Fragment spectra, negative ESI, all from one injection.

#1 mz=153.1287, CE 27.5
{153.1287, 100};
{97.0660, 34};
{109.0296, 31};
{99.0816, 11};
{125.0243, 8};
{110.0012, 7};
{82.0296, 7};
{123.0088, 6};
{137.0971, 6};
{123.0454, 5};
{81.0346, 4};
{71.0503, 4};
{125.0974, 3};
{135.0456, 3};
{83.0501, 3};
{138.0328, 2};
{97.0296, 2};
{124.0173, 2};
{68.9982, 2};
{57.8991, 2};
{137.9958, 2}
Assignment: Ion C10H17O-, likely [M-H]- of C10H18O; structure open.

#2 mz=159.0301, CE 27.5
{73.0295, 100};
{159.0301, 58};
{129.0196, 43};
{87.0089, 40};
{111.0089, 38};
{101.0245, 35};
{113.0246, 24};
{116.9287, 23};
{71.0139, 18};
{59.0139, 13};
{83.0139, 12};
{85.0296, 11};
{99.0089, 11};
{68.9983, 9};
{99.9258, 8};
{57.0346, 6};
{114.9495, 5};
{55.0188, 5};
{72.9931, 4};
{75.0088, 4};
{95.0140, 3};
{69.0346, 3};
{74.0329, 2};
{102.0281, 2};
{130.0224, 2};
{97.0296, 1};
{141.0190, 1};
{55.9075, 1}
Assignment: Best ion formula, uncertain: C6H7O5-. The call may need more than this one scan. Confidence 0.57.

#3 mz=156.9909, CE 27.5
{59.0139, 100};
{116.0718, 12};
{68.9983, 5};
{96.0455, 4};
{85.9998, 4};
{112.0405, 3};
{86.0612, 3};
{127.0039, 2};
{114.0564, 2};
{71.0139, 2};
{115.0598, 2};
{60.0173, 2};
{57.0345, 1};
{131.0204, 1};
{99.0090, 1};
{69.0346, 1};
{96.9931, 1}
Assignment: Mass differences fit H3PO4 to 59.0139. By mass alone: 59.0139 C2H3O2-.

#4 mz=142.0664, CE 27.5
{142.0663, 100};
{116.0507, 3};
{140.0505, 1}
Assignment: Ion C10H8N-, likely [M-H]- of C10H9N; structure open. Confidence 0.89.

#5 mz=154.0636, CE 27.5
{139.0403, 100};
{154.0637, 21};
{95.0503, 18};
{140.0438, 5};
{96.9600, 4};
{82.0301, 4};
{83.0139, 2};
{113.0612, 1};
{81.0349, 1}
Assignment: Candidate ion formulas, none certain: C4H13NO3P- (score 0.49, explains 78%). By mass alone: 139.0403 C7H7O3-, 95.0503 C6H7O-.

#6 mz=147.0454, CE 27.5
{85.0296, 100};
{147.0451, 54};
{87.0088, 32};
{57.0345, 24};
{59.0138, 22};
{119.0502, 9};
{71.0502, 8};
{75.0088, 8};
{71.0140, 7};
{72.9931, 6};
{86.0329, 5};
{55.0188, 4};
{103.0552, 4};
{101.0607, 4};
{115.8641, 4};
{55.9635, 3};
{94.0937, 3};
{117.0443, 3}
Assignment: Ion formula C9H7O2-; adduct and structure open.

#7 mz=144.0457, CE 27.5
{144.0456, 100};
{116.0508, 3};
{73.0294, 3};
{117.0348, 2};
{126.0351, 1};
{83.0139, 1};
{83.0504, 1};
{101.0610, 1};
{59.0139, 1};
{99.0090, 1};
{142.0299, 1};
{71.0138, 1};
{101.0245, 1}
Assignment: Mass differences fit H2O to 126.0351, HCN to 117.0348, CO to 116.0508. By mass alone: 116.0508 C8H6N-.

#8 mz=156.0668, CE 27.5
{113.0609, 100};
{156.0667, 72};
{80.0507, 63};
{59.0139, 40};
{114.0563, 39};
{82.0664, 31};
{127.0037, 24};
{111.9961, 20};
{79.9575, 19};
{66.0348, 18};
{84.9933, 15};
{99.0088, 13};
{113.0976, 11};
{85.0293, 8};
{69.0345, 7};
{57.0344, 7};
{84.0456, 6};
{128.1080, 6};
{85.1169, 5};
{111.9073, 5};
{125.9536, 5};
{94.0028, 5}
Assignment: Ion C7H10NO3-, likely [M-H]- of C7H11NO3; structure open. Confidence 0.89.
Possible structures for C7H11NO3 [M-H]- (probability): N-acetylproline, CC(=O)N1CCCC1C(=O)O 0.16; 3,6-dioxa-1-azaspiro[4.5]decan-2-one, O=C1NC2(CCCCO2)CO1 0.04; something else 0.80

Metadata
Study organism: Leonurus japonicus
MS platform: Q Exactive
Study: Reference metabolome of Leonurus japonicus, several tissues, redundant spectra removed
